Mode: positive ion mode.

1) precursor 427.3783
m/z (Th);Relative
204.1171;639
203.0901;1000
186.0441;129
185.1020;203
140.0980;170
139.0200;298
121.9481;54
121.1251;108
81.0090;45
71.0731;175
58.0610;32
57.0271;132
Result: Composition C26H51O4+; not identified further. A better scan would help confirm this. Some main peaks are unassigned, so the spectrum may be mixed. Retention 3423 s.

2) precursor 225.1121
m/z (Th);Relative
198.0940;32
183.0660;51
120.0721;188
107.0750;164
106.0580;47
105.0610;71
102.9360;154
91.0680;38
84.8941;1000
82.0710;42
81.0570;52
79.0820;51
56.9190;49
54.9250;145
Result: Composition C12H17O4+; not identified further. A better scan would help confirm this. Some main peaks are unassigned, so the spectrum may be mixed. Retention 3423 s.

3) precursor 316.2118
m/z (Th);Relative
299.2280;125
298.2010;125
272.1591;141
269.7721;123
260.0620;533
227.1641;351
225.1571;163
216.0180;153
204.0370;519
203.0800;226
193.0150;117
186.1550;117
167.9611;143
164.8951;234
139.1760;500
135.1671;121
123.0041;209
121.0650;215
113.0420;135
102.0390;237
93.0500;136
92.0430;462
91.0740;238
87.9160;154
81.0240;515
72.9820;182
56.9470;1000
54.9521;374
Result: Ion formula probably C16H30NO5+. Some main peaks are unassigned, so the spectrum may be mixed. Retention 3423 s.

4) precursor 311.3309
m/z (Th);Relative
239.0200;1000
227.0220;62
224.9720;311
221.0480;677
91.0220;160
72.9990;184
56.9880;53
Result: Likely siloxane background ion. A better scan would help confirm this. Estimated probability 0.93. Retention 3423 s.

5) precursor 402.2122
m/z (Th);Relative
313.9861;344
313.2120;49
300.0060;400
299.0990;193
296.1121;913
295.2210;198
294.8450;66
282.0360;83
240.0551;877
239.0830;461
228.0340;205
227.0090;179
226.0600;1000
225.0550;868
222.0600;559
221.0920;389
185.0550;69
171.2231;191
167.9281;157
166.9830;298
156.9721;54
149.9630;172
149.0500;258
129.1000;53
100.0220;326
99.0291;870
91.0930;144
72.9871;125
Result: Likely siloxane background ion. A better scan would help confirm this. Estimated probability 0.93. Retention 3423 s.

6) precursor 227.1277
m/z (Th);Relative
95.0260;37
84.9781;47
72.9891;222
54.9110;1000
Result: Composition C12H19O4+; not identified further. A better scan would help confirm this. Some main peaks are unassigned, so the spectrum may be mixed. Retention 3423 s.

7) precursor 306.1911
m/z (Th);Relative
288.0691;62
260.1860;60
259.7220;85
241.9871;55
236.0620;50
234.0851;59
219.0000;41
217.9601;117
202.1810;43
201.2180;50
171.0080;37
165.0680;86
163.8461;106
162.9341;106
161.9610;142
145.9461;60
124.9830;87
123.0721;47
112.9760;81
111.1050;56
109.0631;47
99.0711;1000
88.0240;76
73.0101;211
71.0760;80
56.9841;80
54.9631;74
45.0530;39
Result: Ion formula probably C14H28NO6+. A better scan would help confirm this. Some main peaks are unassigned, so the spectrum may be mixed. Retention 3423 s.

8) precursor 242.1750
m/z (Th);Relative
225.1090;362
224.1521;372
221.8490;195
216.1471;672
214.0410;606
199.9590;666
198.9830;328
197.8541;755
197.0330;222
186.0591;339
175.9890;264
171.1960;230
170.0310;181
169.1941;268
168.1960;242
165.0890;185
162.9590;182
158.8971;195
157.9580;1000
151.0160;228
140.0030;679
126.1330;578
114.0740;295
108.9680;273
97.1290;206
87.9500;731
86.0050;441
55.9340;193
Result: Ion formula probably C13H24NO3+. Some main peaks are unassigned, so the spectrum may be mixed. Retention 3423 s.

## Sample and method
Source: Homo sapiens
Instrument: Orbitrap Eclipse
Sample: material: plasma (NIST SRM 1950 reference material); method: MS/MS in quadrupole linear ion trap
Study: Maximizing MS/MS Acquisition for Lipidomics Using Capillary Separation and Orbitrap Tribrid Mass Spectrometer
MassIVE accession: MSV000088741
